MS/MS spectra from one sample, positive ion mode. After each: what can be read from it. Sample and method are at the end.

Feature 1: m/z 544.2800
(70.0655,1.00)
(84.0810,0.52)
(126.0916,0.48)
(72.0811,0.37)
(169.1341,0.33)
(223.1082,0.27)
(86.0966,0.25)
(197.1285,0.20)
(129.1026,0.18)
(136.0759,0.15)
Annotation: Low-mass fragments fit 126.0916 C7H12NO+, 84.0810 C5H10N+, 70.0655 C4H8N+. Possible markers: 84.0810 (lysine or pipecolate immonium), 70.0655 (proline immonium). Candidate ion formulas, none certain: C24H42N5O7S+, score 0.15. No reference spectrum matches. RT 0.6 min.

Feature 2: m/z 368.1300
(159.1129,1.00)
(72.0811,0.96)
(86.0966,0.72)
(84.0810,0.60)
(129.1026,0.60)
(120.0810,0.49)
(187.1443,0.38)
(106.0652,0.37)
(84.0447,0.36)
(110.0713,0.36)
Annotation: Low-mass fragments fit 159.1129 C7H15N2O2+, 86.0966 C5H12N+, 72.0811 C4H10N+. Possible markers: 86.0966 (leucine or isoleucine immonium). Candidate ion formulas, none certain: C12H22N3O10+, score 0.67. The first would be C12H21N3O10 as [M+H]+. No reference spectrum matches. RT 1.0 min.

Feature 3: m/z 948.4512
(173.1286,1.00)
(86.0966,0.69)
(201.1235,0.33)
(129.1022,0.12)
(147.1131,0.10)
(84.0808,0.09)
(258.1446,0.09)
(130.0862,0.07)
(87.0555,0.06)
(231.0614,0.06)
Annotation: Low-mass fragments fit 173.1286 C8H17N2O2+, 129.1022 C6H13N2O+, 86.0966 C5H12N+. Possible markers: 86.0966 (leucine or isoleucine immonium). Formula: undetermined. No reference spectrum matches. RT 2.3 min.

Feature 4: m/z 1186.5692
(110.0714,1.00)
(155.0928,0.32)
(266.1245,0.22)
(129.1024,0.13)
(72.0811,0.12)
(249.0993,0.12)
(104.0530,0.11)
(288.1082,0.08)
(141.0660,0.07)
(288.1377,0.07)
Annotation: Low-mass fragments fit 155.0928 C6H11N4O+, 129.1024 C6H13N2O+, 110.0714 C5H8N3+. Possible markers: 110.0714 (histidine immonium). Formula: undetermined. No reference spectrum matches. RT 2.5 min.

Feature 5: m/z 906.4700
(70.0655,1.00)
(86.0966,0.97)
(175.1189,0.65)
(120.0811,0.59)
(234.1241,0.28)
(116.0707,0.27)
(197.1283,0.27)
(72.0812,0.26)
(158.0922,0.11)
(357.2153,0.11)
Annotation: Low-mass fragments fit 120.0811 C8H10N+, 86.0966 C5H12N+, 70.0655 C4H8N+. Possible markers: 120.0811 (phenylalanine immonium), 86.0966 (leucine or isoleucine immonium), 70.0655 (proline immonium). Formula: undetermined. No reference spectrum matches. RT 3.0 min.

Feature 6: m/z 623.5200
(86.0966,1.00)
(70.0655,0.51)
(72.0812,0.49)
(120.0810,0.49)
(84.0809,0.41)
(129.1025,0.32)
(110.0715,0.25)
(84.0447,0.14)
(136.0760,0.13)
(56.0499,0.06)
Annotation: Low-mass fragments fit 86.0966 C5H12N+, 72.0812 C4H10N+, 70.0655 C4H8N+. Possible markers: 86.0966 (leucine or isoleucine immonium), 70.0655 (proline immonium). Candidate ion formulas, none certain: C33H71N2O8+, score 0.11. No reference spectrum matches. RT 4.4 min.

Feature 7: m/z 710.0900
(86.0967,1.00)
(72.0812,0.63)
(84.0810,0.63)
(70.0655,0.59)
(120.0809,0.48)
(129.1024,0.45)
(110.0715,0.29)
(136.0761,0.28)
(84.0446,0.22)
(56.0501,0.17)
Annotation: Low-mass fragments fit 86.0967 C5H12N+, 84.0810 C5H10N+, 72.0812 C4H10N+. Possible markers: 86.0967 (leucine or isoleucine immonium), 84.0810 (lysine or pipecolate immonium). Formula: undetermined. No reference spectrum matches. RT 4.6 min.

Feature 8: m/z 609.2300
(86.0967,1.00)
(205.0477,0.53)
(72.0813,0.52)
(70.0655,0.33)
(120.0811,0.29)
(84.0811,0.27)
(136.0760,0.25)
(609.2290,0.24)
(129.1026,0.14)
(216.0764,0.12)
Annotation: Low-mass fragments fit 86.0967 C5H12N+, 72.0813 C4H10N+, 70.0655 C4H8N+. Possible markers: 86.0967 (leucine or isoleucine immonium), 70.0655 (proline immonium). Formula: undetermined. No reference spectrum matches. RT 4.7 min.

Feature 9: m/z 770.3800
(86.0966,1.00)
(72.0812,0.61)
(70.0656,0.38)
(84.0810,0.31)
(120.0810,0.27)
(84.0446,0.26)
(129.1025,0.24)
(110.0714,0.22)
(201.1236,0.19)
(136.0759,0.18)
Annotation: Low-mass fragments fit 86.0966 C5H12N+, 72.0812 C4H10N+, 70.0656 C4H8N+. Possible markers: 86.0966 (leucine or isoleucine immonium), 70.0656 (proline immonium). Formula: undetermined. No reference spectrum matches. RT 4.8 min.

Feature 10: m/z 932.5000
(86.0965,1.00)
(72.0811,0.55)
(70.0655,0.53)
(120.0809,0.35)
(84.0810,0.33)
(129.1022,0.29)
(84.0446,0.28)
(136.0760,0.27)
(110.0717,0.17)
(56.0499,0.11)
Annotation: Low-mass fragments fit 86.0965 C5H12N+, 72.0811 C4H10N+, 70.0655 C4H8N+. Possible markers: 86.0965 (leucine or isoleucine immonium), 70.0655 (proline immonium). Formula: undetermined. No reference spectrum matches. RT 4.9 min.

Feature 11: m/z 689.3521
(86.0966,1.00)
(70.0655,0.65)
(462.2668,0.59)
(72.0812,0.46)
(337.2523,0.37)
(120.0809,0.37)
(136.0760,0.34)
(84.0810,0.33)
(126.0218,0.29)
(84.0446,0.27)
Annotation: Low-mass fragments fit 86.0966 C5H12N+, 72.0812 C4H10N+, 70.0655 C4H8N+. Possible markers: 86.0966 (leucine or isoleucine immonium), 70.0655 (proline immonium). Formula: undetermined. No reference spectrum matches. RT 5.0 min.

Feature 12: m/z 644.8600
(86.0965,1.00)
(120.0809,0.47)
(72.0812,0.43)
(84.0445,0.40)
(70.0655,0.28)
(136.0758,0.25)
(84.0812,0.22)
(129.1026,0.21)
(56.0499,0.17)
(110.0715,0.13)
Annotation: Low-mass fragments fit 120.0809 C8H10N+, 86.0965 C5H12N+, 72.0812 C4H10N+. Possible markers: 120.0809 (phenylalanine immonium), 86.0965 (leucine or isoleucine immonium). Formula: undetermined. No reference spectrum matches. RT 5.0 min.

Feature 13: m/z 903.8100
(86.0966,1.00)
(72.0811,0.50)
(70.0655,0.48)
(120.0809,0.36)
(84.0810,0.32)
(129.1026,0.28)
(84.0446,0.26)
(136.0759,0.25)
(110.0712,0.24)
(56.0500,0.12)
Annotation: Low-mass fragments fit 86.0966 C5H12N+, 72.0811 C4H10N+, 70.0655 C4H8N+. Possible markers: 86.0966 (leucine or isoleucine immonium), 70.0655 (proline immonium). Formula: undetermined. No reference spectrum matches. RT 5.0 min.

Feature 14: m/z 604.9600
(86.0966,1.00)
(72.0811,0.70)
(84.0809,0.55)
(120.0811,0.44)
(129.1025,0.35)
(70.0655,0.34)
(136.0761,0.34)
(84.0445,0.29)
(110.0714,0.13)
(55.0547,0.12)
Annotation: Low-mass fragments fit 86.0966 C5H12N+, 84.0809 C5H10N+, 72.0811 C4H10N+. Possible markers: 86.0966 (leucine or isoleucine immonium), 84.0809 (lysine or pipecolate immonium). Formula: undetermined. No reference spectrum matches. RT 5.1 min.

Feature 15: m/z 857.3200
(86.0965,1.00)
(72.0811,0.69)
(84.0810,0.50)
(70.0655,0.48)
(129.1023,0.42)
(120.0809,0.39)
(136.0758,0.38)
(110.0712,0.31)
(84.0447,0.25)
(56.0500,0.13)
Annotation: Low-mass fragments fit 86.0965 C5H12N+, 84.0810 C5H10N+, 72.0811 C4H10N+. Possible markers: 86.0965 (leucine or isoleucine immonium), 84.0810 (lysine or pipecolate immonium). Formula: undetermined. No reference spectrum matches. RT 5.2 min.

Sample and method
Sample origin: Mus musculus
MS platform: Q Exactive
Material: colon
Extract: methanol-water (1:1)
Method: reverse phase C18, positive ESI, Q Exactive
Study: ABX 3D Mouse Plates 1-16
Repository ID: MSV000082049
